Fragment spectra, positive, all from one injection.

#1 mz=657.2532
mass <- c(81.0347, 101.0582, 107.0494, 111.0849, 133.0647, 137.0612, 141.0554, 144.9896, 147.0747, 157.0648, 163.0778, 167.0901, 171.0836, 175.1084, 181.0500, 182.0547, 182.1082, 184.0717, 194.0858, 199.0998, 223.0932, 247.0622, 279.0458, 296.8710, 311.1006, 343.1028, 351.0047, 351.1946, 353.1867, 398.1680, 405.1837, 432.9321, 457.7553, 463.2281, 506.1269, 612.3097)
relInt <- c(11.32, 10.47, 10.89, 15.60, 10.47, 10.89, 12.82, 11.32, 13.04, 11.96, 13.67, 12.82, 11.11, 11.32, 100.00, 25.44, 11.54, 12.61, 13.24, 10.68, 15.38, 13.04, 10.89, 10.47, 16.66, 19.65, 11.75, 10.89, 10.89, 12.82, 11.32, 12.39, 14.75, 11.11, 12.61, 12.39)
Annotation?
Fragments with one fitting formula: 141.0554 C7H9O3+, 107.0494 C7H7O+. Elutes at 4.6 min.

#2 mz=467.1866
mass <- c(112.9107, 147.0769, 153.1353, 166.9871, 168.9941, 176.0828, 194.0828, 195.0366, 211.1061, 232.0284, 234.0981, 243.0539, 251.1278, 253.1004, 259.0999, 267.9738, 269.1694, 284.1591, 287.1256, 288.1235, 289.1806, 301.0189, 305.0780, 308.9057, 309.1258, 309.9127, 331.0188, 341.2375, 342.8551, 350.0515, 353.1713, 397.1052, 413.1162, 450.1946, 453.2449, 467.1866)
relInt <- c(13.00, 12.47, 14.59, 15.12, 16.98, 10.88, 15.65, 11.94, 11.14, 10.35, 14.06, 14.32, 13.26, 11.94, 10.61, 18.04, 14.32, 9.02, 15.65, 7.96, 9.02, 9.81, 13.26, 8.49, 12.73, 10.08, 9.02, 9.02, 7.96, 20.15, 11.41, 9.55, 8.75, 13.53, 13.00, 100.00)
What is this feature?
Ion formula probably C21H32NaO10+. A better scan would help confirm this. Elutes at 3.3 min.

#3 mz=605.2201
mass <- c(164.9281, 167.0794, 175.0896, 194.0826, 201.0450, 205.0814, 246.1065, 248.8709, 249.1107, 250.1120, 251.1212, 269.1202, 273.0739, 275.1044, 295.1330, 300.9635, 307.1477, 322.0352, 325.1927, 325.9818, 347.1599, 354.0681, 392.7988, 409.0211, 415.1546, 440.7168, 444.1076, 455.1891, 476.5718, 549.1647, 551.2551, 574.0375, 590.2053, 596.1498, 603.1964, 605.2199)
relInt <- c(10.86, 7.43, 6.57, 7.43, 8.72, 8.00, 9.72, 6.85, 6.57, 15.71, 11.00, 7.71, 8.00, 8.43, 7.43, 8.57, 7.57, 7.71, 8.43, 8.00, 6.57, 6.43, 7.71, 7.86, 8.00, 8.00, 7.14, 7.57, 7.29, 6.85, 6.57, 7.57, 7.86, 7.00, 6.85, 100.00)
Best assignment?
Ion formula C28H38NaO13+; adduct and structure open. This ion alone may not settle the call. Elutes at 3.5 min.

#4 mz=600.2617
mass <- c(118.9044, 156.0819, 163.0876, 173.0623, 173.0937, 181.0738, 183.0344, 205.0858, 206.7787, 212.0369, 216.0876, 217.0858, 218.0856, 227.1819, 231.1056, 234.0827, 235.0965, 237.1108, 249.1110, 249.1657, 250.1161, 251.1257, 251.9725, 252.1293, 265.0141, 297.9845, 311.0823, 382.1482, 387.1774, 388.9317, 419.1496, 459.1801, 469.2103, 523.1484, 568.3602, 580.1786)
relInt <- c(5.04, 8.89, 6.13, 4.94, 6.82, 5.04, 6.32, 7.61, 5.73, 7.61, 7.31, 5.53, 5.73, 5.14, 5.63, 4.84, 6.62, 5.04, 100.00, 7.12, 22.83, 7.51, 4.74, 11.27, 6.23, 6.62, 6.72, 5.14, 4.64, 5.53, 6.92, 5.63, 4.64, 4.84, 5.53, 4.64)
ann <- c(NA, NA, NA, NA, NA, NA, NA, "C12H13O3+", NA, NA, "C9H14NO5+", "C13H13O3+", NA, NA, NA, NA, "C13H15O4+", "C13H17O4+", "C14H17O4+", NA, NA, NA, NA, NA, NA, NA, NA, "C18H24NO8+", NA, NA, NA, NA, NA, NA, NA, NA)
Annotation?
Likely Lyoniresinol 9'-glucoside, COc1cc(C2c3c(cc(OC)c(O)c3OC)CC(CO)C2COC2OC(CO)C(O)C(O)C2O)cc(OC)c1O or a close isomer (C28H38O13, [M+NH4]+). Likely class: Lignan glycosides. (p = 0.90). Elutes at 3.5 min.
Ranked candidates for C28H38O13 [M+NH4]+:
Lyoniresinol 9'-glucoside, COc1cc(C2c3c(cc(OC)c(O)c3OC)CC(CO)C2COC2OC(CO)C(O)C(O)C2O)cc(OC)c1O, p=0.11
COc1cc(C2c3c(cc(OC)c(OC)c3O)CC(CO)C2COC2OC(CO)C(O)C(O)C2O)cc(OC)c1O, p=0.11
something else, p=0.78

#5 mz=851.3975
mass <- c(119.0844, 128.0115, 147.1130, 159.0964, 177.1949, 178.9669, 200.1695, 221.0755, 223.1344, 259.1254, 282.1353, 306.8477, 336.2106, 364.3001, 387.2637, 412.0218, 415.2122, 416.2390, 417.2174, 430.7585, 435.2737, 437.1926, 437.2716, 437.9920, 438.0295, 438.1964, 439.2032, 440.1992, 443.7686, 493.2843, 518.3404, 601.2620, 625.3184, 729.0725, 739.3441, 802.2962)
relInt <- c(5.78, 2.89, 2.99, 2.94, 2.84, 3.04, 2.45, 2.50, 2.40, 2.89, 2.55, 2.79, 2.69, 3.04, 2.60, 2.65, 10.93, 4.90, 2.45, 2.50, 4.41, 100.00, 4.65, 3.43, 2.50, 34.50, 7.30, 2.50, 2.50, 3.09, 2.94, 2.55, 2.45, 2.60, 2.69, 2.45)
ann <- c(NA, NA, NA, NA, NA, NA, NA, NA, NA, NA, NA, NA, NA, NA, NA, NA, "C24H31O6+", NA, NA, NA, NA, NA, NA, NA, NA, NA, NA, NA, NA, NA, NA, NA, NA, NA, NA, NA)
Which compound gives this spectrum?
Ion formula probably C48H60NaO12+. A better scan would help confirm this. (p = 0.77). Elutes at 6.2 min.

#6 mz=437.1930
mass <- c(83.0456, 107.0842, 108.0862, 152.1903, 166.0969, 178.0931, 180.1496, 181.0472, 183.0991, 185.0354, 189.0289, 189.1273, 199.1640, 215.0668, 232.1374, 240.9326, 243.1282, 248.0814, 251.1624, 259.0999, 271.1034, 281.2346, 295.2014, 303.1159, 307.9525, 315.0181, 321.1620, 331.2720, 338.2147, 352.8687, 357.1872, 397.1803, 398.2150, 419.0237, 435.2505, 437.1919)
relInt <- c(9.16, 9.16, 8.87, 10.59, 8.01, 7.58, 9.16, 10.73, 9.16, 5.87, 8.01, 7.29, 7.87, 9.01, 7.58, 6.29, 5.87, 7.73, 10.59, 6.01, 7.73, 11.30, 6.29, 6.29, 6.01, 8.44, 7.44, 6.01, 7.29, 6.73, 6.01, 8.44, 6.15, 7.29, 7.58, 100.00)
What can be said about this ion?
Ion formula probably C24H30NaO6+. A better scan would help confirm this. Elutes at 6.2 min.

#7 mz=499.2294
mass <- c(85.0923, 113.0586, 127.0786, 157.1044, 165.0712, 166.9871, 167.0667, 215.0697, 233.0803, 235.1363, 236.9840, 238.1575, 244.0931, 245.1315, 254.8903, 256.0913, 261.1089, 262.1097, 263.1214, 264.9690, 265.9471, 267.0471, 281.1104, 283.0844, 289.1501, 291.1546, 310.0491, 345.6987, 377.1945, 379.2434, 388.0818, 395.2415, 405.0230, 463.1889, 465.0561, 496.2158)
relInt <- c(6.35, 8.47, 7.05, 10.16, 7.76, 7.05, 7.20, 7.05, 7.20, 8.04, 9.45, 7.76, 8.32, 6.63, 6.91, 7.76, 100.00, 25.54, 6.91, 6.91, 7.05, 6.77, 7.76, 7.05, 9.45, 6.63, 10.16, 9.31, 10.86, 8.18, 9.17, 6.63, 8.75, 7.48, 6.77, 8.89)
ann <- c(NA, NA, NA, NA, NA, NA, NA, "C13H11O3+", "C13H13O4+", NA, NA, NA, NA, NA, NA, NA, "C13H18NaO4+", NA, NA, NA, NA, "C10H12NaO7+", NA, NA, NA, NA, NA, NA, NA, NA, NA, NA, NA, NA, NA, NA)
Annotation?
Ion formula probably C26H36NaO8+. A better scan would help confirm this. (p = 0.75). Elutes at 4.8 min.

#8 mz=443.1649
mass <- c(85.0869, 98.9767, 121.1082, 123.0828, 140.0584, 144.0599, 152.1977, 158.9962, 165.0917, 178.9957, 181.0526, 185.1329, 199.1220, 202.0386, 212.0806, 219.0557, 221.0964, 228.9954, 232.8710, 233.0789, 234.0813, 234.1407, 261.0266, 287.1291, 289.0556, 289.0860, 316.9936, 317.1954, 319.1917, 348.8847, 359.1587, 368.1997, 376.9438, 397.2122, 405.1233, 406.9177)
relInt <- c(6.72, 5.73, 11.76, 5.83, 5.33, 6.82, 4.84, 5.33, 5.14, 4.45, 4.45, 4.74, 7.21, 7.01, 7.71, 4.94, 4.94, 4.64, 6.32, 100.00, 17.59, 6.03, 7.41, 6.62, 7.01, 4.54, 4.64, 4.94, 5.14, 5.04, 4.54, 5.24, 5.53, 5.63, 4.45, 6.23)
ann <- c(NA, NA, NA, NA, NA, NA, NA, NA, "C10H13O2+", "C6H4NaO5+", NA, "C14H17+", NA, NA, NA, NA, "C16H13O+", "C6H6NaO8+", NA, "C11H14NaO4+", NA, NA, NA, "C17H19O4+", NA, "C19H13O3+", NA, NA, "C19H27O4+", NA, NA, NA, NA, NA, NA, NA)
Best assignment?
Ion formula probably C22H28NaO8+. A better scan would help confirm this. (p = 0.71). Elutes at 4.1 min.

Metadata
Source: Mus musculus
Instrument: maXis
Sample metadata: extract: ethanol-water (9:1); health: healthy; genotype: specific pathogen free; sex: female; method: extraction ethanol-water (9:1); C18 positive ESI
Project: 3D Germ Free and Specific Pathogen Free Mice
